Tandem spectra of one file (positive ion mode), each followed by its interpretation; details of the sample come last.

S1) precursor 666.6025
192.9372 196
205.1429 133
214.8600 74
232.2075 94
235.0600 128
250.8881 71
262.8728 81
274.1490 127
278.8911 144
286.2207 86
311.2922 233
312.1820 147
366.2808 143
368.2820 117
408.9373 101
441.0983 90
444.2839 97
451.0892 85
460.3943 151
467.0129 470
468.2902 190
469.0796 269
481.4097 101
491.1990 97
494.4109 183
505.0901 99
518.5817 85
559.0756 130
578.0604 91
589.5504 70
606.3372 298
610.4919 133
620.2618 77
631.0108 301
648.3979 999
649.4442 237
Tentative composition C41H80NO5+. Some main peaks are unassigned, so the spectrum may be mixed. tR 97.1 min. Collision energy 35.

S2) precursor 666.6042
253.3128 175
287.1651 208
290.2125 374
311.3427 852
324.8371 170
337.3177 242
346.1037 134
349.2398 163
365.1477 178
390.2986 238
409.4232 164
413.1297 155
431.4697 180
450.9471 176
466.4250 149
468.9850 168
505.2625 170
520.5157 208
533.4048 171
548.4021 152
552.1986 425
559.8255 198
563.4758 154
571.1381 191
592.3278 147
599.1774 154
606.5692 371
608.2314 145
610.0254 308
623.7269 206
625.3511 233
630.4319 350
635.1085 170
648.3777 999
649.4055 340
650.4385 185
Tentative composition C41H80NO5+. A better scan would help confirm this. Some main peaks are unassigned, so the spectrum may be mixed. tR 97.6 min. Collision energy 35.

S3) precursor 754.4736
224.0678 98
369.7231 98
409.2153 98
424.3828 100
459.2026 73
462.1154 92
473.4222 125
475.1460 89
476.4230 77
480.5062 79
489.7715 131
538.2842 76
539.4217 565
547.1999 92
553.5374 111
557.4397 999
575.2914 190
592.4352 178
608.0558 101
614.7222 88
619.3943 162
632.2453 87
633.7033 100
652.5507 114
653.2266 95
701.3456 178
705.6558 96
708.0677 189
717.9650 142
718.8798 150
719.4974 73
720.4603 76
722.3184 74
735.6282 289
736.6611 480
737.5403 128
Tentative composition C40H68NO12+. tR 97.0 min. Collision energy 35.

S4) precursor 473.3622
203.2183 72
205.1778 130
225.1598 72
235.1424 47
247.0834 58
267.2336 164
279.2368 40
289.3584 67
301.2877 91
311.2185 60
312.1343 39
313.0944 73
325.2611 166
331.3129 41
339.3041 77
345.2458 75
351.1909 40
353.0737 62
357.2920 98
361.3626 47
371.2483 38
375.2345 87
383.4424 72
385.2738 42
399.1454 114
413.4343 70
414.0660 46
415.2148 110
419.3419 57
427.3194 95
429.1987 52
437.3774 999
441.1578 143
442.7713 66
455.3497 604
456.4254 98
Tentative composition C30H49O4+. Some main peaks are unassigned, so the spectrum may be mixed. tR 97.5 min. Collision energy 35.

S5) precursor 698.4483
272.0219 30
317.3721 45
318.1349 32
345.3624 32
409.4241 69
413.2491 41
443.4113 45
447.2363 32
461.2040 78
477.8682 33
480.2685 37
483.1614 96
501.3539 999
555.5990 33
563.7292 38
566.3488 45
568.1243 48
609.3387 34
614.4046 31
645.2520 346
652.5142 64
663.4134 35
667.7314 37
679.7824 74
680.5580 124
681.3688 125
Tentative composition C37H64NO11+. tR 97.4 min. Collision energy 35.

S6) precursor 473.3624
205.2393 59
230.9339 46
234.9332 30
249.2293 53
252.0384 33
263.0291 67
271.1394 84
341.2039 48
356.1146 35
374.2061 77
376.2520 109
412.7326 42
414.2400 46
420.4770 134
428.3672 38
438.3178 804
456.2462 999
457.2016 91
Tentative composition C30H49O4+. Some main peaks are unassigned, so the spectrum may be mixed. tR 97.7 min. Collision energy 35.

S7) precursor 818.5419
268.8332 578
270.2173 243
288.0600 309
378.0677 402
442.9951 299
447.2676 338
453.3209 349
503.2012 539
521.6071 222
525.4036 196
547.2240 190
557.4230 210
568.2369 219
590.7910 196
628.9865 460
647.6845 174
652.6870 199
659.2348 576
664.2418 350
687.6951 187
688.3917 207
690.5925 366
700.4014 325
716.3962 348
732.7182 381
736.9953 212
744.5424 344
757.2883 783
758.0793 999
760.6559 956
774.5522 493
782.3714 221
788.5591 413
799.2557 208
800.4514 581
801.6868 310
Neutral losses: CO2 to 774.5522, C2H2O3 to 744.5424. tR 97.2 min. Collision energy 35.

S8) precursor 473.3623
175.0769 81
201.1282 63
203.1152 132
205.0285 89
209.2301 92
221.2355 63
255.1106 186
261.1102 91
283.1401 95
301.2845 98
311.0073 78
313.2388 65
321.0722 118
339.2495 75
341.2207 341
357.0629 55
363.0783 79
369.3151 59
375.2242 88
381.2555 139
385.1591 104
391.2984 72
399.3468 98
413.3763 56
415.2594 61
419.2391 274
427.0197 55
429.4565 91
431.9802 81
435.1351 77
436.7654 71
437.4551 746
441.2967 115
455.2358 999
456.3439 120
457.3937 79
Tentative composition C30H49O4+. Some main peaks are unassigned, so the spectrum may be mixed. tR 97.4 min. Collision energy 35.

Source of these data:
Listed for the study as a whole: Petroselinum crispum, blank sample
Mass spectrometer: LTQ-FT (Thermo Fisher Scientific)
This injection: treatment: greenhouse grown; cultivar: Paramount; organism: Petroselinum crispum; tissue: shoot
Data set: LC-MS analysis of parsley
